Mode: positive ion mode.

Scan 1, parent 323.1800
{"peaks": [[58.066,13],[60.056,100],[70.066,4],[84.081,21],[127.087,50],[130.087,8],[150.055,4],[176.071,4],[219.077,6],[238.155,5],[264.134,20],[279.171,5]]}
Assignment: Fragments with one fitting formula: 130.087 C6H12NO2+, 127.087 C6H11N2O+, 84.081 C5H10N+, 58.066 C3H8N+. Often a marker: 84.081 (lysine or pipecolate immonium); isomers are possible. Retention time: 0.4 min.

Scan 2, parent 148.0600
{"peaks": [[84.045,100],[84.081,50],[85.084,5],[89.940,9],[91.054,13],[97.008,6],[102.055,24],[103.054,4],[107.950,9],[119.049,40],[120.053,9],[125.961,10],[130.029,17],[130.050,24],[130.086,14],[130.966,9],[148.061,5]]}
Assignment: Precursor loses H2O to 130.050, CH2O2 to 102.055, CH2O2 + H2O to 84.045. Tentatively glutamic acid, NC(CCC(=O)O)C(=O)O (C5H9NO4, [M+H]+). This scan alone may not settle the call. Retention time: 0.4 min.
Chance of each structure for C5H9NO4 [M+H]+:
- 0.51 glutamic acid, NC(CCC(=O)O)C(=O)O
- 0.04 4-Hydroxyglutamate semialdehyde, NC(CC(O)C=O)C(=O)O
- 0.04 threo-beta-Methylaspartic acid, CC(C(=O)O)C(N)C(=O)O
- 0.41 other

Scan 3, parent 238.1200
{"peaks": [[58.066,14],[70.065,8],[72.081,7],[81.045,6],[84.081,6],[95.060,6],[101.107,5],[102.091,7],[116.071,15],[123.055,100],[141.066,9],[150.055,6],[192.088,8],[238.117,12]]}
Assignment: Fragments with one fitting formula: 141.066 C6H9N2O2+, 123.055 C6H7N2O+, 116.071 C5H10NO2+, 70.065 C4H8N+, 58.066 C3H8N+. Retention time: 0.4 min.

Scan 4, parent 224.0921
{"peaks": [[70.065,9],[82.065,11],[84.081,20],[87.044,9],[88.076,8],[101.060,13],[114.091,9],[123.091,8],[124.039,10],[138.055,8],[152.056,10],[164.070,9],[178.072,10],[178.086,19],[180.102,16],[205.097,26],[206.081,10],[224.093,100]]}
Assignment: Precursor loses H2O to 206.081, CO2 to 180.102, CH2O2 to 178.086, C2H4O2 to 164.070. Fragments: 180.102 C10H14NO2+, 178.086 C10H12NO2+, 101.060 C5H9O2+, 84.081 C5H10N+. Ion formula C11H14NO4+; adduct and structure open. Retention time: 0.4 min.
Chance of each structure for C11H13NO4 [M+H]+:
- 0.12 CC1(C(=O)O)NCCc2cc(O)c(O)cc21
- 0.88 other

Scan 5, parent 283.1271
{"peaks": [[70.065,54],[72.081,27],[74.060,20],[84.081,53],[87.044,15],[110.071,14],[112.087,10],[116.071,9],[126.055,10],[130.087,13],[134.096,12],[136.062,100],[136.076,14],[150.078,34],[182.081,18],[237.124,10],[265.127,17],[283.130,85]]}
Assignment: Tentative composition C13H19N2O5+. This scan alone may not settle the call. Retention time: 0.4 min.

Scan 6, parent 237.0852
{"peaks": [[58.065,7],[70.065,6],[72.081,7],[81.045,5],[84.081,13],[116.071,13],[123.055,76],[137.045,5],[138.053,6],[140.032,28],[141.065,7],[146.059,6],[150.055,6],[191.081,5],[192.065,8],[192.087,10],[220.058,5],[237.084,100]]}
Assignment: Precursor loses CH3NO to 192.065. Tentative composition C9H14N2NaO4+. Retention time: 0.4 min.

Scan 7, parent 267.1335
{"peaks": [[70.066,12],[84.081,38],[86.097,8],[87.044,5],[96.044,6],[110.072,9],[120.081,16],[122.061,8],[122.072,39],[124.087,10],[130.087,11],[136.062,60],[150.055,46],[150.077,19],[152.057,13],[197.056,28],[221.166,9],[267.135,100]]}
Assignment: C13H19N2O4+; most likely C13H18N2O4 as [M+H]+. No structure assigned. This scan alone may not settle the call. Retention time: 0.5 min.

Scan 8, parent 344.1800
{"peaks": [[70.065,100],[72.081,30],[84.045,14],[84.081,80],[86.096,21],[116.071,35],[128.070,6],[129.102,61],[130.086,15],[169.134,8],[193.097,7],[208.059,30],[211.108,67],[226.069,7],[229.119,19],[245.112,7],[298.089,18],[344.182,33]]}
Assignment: C15H26N3O6+; most likely C15H25N3O6 as [M+H]+. No structure assigned. Retention time: 0.5 min.

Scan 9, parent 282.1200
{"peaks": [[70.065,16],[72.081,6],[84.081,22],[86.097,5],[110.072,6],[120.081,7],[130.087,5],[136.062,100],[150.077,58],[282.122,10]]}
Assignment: Precursor loses C5H8O4 to 150.077, C6H10O4 to 136.062. Tentative composition C11H16N5O4+. Retention time: 0.5 min.

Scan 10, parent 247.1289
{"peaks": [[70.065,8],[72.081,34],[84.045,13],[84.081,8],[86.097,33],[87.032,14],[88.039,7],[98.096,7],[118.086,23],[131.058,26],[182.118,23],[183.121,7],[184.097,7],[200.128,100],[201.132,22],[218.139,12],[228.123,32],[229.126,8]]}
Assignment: Precursor loses C5H7NO3 to 118.086. C10H19N2O5+; most likely C10H18N2O5 as [M+H]+. No structure assigned. Retention time: 0.5 min.

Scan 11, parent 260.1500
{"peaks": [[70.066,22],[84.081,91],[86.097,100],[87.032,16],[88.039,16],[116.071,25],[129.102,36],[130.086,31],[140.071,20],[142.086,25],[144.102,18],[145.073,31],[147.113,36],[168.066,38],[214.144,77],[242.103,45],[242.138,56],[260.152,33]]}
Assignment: Precursor loses CH2O2 to 214.144. Peaks explained: 242.138 C12H20NO4+, 214.144 C11H20NO3+, 142.086 C7H12NO2+, 130.086 C6H12NO2+, 86.097 C5H12N+, 84.081 C5H10N+. Tentative composition C12H22NO5+. Retention time: 0.5 min.

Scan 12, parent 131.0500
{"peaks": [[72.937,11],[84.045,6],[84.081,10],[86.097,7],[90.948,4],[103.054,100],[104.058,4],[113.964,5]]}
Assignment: Precursor loses CO to 103.054. Fragments with one fitting formula: 103.054 C8H7+, 84.081 C5H10N+. Retention time: 0.5 min.

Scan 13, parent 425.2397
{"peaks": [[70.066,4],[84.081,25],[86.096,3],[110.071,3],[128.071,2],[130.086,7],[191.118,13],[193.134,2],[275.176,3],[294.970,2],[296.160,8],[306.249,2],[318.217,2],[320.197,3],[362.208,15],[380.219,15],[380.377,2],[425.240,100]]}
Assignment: Precursor loses CH3NO to 380.219. Tentative composition C20H33N4O6+. This scan alone may not settle the call. Retention time: 0.5 min.

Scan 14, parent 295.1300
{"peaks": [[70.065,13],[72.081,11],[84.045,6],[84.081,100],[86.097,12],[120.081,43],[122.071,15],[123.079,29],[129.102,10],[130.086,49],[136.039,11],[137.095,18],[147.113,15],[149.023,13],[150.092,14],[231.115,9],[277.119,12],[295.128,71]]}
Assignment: Precursor loses H2O to 277.119. Fragment formulas: 130.086 C6H12NO2+, 84.081 C5H10N+. C14H19N2O5+; most likely C14H18N2O5 as [M+H]+. No structure assigned. Retention time: 0.5 min.

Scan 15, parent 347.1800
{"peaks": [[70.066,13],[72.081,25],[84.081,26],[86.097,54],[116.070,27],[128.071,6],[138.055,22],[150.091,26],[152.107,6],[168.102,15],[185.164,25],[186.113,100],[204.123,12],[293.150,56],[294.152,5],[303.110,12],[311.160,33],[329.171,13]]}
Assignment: Precursor loses 2 H2O to 311.160, 3 H2O to 293.150. C15H27N2O7+; most likely C15H26N2O7 as [M+H]+. No structure assigned. Retention time: 0.5 min.

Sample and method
Source: Mus musculus
Acquired on: Q Exactive
Study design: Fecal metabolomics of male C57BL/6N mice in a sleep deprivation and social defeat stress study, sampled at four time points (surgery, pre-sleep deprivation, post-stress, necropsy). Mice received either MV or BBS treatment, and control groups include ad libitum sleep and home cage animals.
This injection: material: stool; strain: C57BL/6N; time: pre sleep deprivation; extract: methanol-water (1:1); latitude and longitude as deposited: 42.06 N, 87.67 W; treatment: MV; method: C18 reverse phase, positive mode, Q Exactive; sleep: ad libitum
Data set: ONR Primary - Stool
Keywords: sleep, GNPS, ONR, Stool, Metabolomics
MassIVE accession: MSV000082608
